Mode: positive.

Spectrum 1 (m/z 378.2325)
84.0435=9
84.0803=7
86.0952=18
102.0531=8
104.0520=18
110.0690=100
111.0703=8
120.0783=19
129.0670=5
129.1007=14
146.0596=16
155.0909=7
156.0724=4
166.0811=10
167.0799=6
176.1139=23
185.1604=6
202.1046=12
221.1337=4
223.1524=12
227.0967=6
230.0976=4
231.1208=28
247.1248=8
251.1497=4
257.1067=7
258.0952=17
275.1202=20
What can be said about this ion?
Low-mass fragments fit 86.0952 C5H12N+, 84.0803 C5H10N+. Formula: undetermined. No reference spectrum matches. RT 209 s.

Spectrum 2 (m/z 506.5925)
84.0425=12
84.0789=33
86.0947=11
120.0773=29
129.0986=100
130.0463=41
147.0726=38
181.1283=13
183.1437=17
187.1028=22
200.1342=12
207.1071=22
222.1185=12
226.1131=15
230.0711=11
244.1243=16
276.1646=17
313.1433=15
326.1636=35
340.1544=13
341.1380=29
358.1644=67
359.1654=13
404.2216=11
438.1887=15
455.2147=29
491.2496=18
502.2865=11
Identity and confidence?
Formula: undetermined. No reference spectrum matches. RT 194 s.

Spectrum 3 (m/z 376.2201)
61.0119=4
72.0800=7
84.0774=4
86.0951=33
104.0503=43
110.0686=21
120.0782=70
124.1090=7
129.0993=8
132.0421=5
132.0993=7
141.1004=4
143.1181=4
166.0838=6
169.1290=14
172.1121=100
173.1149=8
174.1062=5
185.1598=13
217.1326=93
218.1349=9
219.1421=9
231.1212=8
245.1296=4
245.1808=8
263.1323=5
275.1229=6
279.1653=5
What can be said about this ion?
Low-mass fragments fit 172.1121 C12H14N+, 104.0503 C7H6N+, 86.0951 C5H12N+, 72.0800 C4H10N+. Formula: undetermined. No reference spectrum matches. RT 207 s.

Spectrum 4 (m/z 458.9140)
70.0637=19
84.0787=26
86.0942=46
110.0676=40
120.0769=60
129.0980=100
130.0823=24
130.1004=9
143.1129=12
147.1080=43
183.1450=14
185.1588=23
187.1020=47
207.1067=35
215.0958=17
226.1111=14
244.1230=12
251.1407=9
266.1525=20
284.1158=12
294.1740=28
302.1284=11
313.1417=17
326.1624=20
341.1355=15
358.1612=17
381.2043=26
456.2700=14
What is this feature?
Low-mass fragments fit 70.0637 C4H8N+. Formula: undetermined. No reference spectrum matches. RT 200 s.

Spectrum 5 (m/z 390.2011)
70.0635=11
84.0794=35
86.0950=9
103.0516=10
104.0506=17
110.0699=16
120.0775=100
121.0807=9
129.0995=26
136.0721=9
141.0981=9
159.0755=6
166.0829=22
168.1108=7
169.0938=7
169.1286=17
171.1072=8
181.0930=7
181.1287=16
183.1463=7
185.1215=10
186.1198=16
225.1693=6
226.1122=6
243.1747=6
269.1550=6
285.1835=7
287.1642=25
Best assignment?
Low-mass fragments fit 159.0755 C6H11N2O3+, 86.0950 C5H12N+, 84.0794 C5H10N+. Formula: undetermined. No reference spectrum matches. RT 195 s.

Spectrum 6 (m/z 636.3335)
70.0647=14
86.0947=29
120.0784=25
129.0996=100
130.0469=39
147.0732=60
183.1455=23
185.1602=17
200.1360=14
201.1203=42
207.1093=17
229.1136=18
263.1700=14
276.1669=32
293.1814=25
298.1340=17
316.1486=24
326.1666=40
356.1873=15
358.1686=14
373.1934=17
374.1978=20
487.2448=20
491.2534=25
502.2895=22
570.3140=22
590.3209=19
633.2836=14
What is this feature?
Low-mass fragments fit 70.0647 C4H8N+. Formula: undetermined. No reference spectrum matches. RT 209 s.

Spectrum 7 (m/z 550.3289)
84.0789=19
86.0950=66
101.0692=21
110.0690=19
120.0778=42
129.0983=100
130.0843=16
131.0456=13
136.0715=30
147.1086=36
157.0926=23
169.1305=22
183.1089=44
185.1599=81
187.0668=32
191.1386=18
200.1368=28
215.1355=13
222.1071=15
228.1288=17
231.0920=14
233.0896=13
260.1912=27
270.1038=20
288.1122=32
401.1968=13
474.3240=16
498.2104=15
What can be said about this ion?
Low-mass fragments fit 86.0950 C5H12N+. Formula: undetermined. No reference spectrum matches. RT 206 s.

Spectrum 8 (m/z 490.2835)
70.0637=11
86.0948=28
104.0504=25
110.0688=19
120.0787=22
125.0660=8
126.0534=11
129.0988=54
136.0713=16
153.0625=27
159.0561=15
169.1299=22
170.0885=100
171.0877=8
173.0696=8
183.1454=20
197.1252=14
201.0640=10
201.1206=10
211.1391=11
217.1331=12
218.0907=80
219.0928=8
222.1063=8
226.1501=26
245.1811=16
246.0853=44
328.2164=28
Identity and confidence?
Low-mass fragments fit 86.0948 C5H12N+, 70.0637 C4H8N+. Formula: undetermined. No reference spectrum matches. RT 205 s.

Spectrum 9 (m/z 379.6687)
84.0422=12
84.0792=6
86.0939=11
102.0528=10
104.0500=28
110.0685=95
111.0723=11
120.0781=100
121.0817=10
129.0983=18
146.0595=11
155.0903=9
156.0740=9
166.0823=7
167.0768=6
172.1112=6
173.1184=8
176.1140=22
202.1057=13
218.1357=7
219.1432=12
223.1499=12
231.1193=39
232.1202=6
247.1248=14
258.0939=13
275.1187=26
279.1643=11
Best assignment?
Low-mass fragments fit 104.0500 C7H6N+, 84.0792 C5H10N+. Formula: undetermined. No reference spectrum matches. RT 205 s.

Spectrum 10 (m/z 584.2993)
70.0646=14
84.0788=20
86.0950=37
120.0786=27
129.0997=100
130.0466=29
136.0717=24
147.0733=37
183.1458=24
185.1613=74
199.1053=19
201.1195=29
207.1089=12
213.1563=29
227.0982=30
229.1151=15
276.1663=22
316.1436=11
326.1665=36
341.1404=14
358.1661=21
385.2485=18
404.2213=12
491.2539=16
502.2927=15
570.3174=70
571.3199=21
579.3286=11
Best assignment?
Low-mass fragments fit 86.0950 C5H12N+, 70.0646 C4H8N+. Formula: undetermined. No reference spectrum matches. RT 209 s.

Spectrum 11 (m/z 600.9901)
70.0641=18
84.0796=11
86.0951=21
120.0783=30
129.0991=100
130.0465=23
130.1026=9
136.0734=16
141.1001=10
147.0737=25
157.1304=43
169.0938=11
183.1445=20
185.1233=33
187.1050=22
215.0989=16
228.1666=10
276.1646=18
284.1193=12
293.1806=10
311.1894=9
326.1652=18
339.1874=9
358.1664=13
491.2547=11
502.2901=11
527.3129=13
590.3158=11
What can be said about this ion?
Low-mass fragments fit 86.0951 C5H12N+, 84.0796 C5H10N+, 70.0641 C4H8N+. Formula: undetermined. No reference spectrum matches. RT 208 s.

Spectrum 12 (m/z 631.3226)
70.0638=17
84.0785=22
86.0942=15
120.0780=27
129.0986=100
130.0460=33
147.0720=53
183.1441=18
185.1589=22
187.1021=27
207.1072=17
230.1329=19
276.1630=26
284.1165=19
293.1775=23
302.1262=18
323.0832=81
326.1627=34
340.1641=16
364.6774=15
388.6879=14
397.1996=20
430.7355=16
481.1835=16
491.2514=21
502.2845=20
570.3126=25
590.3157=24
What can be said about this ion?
Low-mass fragments fit 70.0638 C4H8N+. Formula: undetermined. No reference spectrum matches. RT 203 s.

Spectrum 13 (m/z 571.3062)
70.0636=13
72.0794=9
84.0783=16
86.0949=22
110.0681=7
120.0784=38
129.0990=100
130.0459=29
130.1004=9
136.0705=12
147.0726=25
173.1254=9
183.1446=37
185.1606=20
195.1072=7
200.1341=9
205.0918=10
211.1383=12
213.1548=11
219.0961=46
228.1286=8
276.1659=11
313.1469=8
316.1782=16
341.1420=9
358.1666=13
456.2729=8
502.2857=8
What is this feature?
Low-mass fragments fit 86.0949 C5H12N+, 72.0794 C4H10N+, 70.0636 C4H8N+. Formula: undetermined. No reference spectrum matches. RT 206 s.

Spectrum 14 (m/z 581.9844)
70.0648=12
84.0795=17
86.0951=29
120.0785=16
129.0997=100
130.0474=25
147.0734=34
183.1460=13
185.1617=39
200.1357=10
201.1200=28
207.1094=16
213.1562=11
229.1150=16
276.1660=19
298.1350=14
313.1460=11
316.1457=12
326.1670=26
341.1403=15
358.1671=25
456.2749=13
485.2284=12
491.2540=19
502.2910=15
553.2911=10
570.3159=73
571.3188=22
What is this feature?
Low-mass fragments fit 86.0951 C5H12N+, 84.0795 C5H10N+, 70.0648 C4H8N+. Formula: undetermined. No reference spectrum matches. RT 210 s.

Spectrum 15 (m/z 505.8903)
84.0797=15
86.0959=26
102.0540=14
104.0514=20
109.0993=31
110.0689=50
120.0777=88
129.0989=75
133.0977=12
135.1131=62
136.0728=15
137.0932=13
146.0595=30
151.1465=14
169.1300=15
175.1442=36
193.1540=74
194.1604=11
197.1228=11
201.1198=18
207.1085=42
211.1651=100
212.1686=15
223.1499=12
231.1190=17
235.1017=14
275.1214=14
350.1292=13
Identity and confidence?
Low-mass fragments fit 102.0540 C4H8NO2+, 86.0959 C5H12N+, 84.0797 C5H10N+. Formula: undetermined. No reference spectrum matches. RT 208 s.

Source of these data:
Sample origin: Solanum tuberosum
MS platform: maXis
Preparation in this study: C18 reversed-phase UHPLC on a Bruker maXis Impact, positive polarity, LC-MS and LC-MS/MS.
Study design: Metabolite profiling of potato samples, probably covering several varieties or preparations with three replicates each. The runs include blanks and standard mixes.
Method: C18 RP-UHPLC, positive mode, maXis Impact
Project: Food potato 2018
